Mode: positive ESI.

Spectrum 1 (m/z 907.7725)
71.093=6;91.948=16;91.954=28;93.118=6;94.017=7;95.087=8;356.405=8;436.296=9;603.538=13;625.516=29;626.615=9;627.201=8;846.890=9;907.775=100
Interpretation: Ion formula C57H104NaO6+; adduct and structure open. This scan alone may not settle the call. Observed at 1276 s. Energy setting: 27.5.

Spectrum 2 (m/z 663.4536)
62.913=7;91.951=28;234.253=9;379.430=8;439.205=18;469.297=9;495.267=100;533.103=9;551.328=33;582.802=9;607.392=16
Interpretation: [M+H]+ of C42H63O4P, probably Tris(2,4-di-tert-butylphenyl)phosphate, CC(C)(C)c1ccc(OP(=O)(Oc2ccc(C(C)(C)C)cc2C(C)(C)C)Oc2ccc(C(C)(C)C)cc2C(C)(C)C)c(C(C)(C)C)c1. Observed at 1280 s. Energy setting: 27.5.
Assigned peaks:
  379.430: C27H55+
  439.205: C26H32O4P+
  495.267: C30H40O4P+ (loss of C12H24)
  551.328: C34H48O4P+ (loss of C8H16)
  607.392: C38H56O4P+ (loss of C4H8)
Candidates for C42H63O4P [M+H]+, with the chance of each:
  Tris(2,4-di-tert-butylphenyl)phosphate, CC(C)(C)c1ccc(OP(=O)(Oc2ccc(C(C)(C)C)cc2C(C)(C)C)Oc2ccc(C(C)(C)C)cc2C(C)(C)C)c(C(C)(C)C)c1: 74%
  tris(3,5-ditert-butylphenyl) phosphate, CC(C)(C)c1cc(OP(=O)(Oc2cc(C(C)(C)C)cc(C(C)(C)C)c2)Oc2cc(C(C)(C)C)cc(C(C)(C)C)c2)cc(C(C)(C)C)c1: 4%
  not listed: 22%

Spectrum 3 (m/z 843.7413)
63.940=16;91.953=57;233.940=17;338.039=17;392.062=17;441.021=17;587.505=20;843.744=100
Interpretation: Ion formula C52H100NaO6+; adduct and structure open. Another ion of the same compound would help confirm this. Observed at 1281 s. Energy setting: 27.5.

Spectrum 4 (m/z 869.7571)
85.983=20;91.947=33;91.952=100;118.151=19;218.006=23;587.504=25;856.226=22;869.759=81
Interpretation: Ion formula probably C54H102NaO6+. Another ion of the same compound would help confirm this. Some main peaks are unassigned, so the spectrum may be mixed. Observed at 1281 s. Energy setting: 27.5.

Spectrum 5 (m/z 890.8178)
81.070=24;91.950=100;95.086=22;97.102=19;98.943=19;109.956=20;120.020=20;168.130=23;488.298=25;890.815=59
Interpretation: Ion formula C56H108NO6+; adduct and structure open. This scan alone may not settle the call. Observed at 1284 s. Energy setting: 27.5.

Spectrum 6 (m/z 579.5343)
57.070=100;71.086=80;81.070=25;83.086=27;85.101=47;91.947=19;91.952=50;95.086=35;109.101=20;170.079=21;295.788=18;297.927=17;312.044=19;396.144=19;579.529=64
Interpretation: Not annotated. Observed at 1288 s. Energy setting: 27.5.

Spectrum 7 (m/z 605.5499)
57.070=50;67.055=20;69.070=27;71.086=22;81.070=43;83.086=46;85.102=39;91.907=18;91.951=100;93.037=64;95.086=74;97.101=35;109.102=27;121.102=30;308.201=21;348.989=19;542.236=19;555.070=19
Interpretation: Not annotated. Observed at 1289 s. Energy setting: 27.5.

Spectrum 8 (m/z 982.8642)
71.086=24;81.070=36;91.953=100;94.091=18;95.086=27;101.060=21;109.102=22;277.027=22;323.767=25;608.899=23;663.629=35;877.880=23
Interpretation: Ion formula probably C63H114NO6+. What was isolated is the M+2 isotope of that ion. Observed at 1289 s. Energy setting: 27.5.

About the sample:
Mass spectrometer: Thermo Q Exactive Orbitrap
This injection: run type: blank
Data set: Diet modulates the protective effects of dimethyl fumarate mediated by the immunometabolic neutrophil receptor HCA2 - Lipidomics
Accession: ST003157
